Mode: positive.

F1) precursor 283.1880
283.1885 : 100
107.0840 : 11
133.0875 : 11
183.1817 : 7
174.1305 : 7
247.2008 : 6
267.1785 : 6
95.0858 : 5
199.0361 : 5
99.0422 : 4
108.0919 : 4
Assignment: Best ion formula, uncertain: C14H28NaO4+. A better scan would help confirm this. Eluted at 5.6 min.

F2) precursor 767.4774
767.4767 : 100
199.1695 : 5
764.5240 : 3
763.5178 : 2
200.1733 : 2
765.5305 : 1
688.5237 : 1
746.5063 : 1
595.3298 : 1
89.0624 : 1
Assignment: [M+Na]+ of C36H72O15; best candidate, uncertain: CCCCCCCCCC(=O)OCCOCCOCCOCCOCCOCCOCCOCCOCCOCCOCCOCCOCCO. Eluted at 5.6 min.

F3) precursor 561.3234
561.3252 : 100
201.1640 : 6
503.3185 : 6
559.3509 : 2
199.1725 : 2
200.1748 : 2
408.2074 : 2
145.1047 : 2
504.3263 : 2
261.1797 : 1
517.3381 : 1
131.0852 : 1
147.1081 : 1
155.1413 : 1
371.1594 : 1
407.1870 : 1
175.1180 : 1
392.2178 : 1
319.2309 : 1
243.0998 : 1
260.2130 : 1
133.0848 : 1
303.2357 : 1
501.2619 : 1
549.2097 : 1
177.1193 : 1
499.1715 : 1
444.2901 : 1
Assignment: Best ion formula, uncertain: C26H50NaO11+. A better scan would help confirm this. Eluted at 5.6 min.

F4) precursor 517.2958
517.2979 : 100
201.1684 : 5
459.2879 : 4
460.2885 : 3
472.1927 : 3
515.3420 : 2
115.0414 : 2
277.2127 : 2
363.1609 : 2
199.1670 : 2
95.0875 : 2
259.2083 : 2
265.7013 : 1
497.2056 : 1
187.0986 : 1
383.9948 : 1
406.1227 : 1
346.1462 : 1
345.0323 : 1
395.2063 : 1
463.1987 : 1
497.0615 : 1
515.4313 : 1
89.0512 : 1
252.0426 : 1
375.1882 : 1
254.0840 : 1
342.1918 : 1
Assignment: Best ion formula, uncertain: C24H46NaO10+. A better scan would help confirm this. Eluted at 5.6 min.

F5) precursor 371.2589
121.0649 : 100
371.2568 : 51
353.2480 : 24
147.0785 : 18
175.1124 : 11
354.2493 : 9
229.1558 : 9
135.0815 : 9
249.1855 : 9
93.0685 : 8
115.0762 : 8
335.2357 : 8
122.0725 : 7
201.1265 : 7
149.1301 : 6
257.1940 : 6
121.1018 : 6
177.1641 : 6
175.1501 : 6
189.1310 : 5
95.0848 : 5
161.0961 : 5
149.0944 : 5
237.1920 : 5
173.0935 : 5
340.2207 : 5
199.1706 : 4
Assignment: [M+H]+ of C24H34O3; best candidate, uncertain: 3-Oxochola-1,4-dien-24-oic Acid, CC(CCC(=O)O)C1CCC2C3CCC4=CC(=O)C=CC4(C)C3CCC12C. Class: Steroids and steroid derivatives. Eluted at 5.6 min.
Annotated peaks: 95.0848 = C7H11+; 121.0649 = C8H9O+; 121.1018 = C9H13+; 161.0961 = C11H13O+; 175.1124 = C12H15O+; 177.1641 = C13H21+; 201.1265 = C14H17O+; 249.1855 = C16H25O2+; 335.2357 = C24H31O+ (2 H2O lost); 353.2480 = C24H33O2+ (H2O lost); 371.2568 = C24H35O3+ (precursor)
Structure candidates for C24H34O3 [M+H]+, most likely first: 3-Oxochola-1,4-dien-24-oic Acid, CC(CCC(=O)O)C1CCC2C3CCC4=CC(=O)C=CC4(C)C3CCC12C, p=0.58; none of these, p=0.42

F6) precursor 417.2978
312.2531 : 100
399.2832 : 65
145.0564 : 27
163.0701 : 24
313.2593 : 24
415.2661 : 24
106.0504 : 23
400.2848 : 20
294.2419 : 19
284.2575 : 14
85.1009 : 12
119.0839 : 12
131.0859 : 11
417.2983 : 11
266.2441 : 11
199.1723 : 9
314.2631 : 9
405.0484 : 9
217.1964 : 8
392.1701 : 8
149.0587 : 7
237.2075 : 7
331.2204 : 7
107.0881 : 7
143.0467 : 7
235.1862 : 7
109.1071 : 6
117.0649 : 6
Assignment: Likely formula C21H40N2O6 ([M+H]+, ion C21H41N2O6+). A better scan would help confirm this. Eluted at 5.6 min.
Annotated peaks: 85.1009 = C6H13+; 106.0504 = C3H8NO3+; 117.0649 = C4H9N2O2+; 131.0859 = C10H11+; 149.0587 = C9H9O2+; 163.0701 = C5H11N2O4+; 284.2575 = C17H34NO2+; 294.2419 = C18H32NO2+; 312.2531 = C18H34NO3+; 331.2204 = C16H31N2O5+ (C5H10O lost); 399.2832 = C21H39N2O5+ (H2O lost); 417.2983 = C21H41N2O6+ (precursor)
Structure candidates for C21H40N2O6 [M+H]+, most likely first: CCCCCCCCCCCCCC(O)CC(=O)NCC(=O)NC(CO)C(=O)O (in silico), p=0.13; CC(C)CCCCCCCCCCC(O)CC(=O)NCC(=O)NC(CO)C(=O)O (in silico), p=0.03; none of these, p=0.84

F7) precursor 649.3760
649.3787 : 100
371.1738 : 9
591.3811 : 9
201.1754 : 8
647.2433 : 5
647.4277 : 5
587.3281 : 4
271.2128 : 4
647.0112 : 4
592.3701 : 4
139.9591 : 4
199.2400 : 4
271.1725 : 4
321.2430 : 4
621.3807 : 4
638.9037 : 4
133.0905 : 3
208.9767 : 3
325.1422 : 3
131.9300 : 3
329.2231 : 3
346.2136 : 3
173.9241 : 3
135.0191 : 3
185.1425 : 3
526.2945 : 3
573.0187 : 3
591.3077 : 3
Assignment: Best ion formula, uncertain: C30H58NaO13+. A better scan would help confirm this. Eluted at 5.7 min.

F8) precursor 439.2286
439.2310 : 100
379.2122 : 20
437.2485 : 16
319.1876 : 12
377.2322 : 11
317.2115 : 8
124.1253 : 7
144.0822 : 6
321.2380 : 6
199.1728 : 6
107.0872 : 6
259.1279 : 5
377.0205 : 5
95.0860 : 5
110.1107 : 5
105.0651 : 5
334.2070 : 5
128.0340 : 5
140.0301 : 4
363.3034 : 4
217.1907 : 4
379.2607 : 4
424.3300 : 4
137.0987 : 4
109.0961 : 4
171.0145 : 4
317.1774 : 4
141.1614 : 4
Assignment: Composition C21H36NaO8+; not identified further. A better scan would help confirm this. Eluted at 5.7 min.

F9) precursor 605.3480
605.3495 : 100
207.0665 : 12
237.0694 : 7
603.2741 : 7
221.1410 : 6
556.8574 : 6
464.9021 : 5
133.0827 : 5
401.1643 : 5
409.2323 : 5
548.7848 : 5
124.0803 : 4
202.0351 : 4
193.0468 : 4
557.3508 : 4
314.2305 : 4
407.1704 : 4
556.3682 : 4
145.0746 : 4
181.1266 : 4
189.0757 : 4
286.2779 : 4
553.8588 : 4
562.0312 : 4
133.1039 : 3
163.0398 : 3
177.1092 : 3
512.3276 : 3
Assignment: Composition C28H54NaO12+; not identified further. A better scan would help confirm this. Eluted at 5.7 min.

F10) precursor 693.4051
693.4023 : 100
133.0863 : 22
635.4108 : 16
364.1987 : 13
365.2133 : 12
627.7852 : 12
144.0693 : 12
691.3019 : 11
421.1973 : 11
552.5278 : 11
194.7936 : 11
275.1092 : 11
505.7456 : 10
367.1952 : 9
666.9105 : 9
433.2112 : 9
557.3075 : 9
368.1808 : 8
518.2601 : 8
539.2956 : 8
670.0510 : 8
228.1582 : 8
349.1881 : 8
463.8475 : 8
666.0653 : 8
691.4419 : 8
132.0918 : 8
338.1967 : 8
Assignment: Best ion formula, uncertain: C32H62NaO14+. Another ion of the same compound would help confirm this. Eluted at 5.7 min.

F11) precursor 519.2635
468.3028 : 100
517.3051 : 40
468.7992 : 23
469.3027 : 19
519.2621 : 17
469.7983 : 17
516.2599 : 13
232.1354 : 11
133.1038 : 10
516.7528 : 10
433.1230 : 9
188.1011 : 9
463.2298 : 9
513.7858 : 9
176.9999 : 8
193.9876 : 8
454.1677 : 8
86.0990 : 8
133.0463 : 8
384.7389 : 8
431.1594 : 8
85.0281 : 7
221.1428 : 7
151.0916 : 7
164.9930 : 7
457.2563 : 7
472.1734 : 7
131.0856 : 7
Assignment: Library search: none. Formula: undetermined. Small ions: 131.0856 C10H11+, 85.0281 C4H5O2+. Eluted at 5.7 min.

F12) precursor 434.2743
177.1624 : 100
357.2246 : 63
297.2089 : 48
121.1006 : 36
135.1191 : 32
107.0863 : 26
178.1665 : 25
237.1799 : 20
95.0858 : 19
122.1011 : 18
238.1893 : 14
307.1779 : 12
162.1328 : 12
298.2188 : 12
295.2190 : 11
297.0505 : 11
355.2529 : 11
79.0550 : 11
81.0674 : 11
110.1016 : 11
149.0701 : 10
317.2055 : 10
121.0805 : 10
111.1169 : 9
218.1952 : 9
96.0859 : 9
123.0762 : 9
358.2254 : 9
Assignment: Composition C21H40NO8+; not identified further. A better scan would help confirm this. Eluted at 5.7 min.
Annotated peaks: 79.0550 = C6H7+; 95.0858 = C7H11+; 107.0863 = C8H11+; 111.1169 = C8H15+; 121.1006 = C9H13+; 177.1624 = C13H21+; 297.2089 = C20H27NO+•; 357.2246 = C19H33O6+ (C2H7NO2 lost)

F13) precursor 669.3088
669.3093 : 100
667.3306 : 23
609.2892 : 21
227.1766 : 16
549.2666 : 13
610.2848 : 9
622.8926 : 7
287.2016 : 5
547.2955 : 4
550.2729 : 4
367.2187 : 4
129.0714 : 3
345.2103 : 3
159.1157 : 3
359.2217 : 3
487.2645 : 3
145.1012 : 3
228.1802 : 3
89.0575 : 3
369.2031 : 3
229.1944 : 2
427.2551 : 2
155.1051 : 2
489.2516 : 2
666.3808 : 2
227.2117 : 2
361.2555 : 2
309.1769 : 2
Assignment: Best ion formula, uncertain: C31H50NaO14+. Eluted at 5.7 min.
Annotated peaks: 145.1012 = C11H13+; 159.1157 = C12H15+; 229.1944 = C17H25+; 287.2016 = C19H27O2+; 359.2217 = C22H31O4+; 361.2555 = C19H37O6+; 369.2031 = C21H30NaO4+; 427.2551 = C19H39O10+; 487.2645 = C26H40NaO7+; 489.2516 = C20H41O13+; 547.2955 = C23H47O14+; 669.3093 = C31H50NaO14+ (precursor)

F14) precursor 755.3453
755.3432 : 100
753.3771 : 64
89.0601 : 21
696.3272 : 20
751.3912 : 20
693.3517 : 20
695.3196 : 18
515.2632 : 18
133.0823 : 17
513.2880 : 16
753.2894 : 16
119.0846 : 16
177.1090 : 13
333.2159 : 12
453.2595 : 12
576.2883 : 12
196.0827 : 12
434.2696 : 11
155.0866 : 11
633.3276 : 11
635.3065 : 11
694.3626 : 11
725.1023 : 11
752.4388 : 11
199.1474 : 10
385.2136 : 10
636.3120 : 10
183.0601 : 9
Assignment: Best ion formula, uncertain: C35H56NaO16+. Another ion of the same compound would help confirm this. Eluted at 5.8 min.

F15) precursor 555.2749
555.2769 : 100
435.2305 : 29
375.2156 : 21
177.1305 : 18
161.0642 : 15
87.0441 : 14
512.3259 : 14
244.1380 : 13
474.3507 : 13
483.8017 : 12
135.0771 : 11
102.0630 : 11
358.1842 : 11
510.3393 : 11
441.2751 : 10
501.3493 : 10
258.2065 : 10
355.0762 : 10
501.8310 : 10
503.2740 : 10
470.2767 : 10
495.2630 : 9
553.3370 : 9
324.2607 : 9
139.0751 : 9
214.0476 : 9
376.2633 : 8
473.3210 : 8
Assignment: Best ion formula, uncertain: C26H44NaO11+. A better scan would help confirm this. Eluted at 5.8 min.

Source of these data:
Organism or sample type: Homo sapiens
MS platform: maXis
Study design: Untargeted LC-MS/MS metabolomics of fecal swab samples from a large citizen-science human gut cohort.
Clinical group: unhealthy (not otherwise specified)
Extract: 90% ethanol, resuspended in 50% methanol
Material: feces
Project: AmericanGut3K dataset
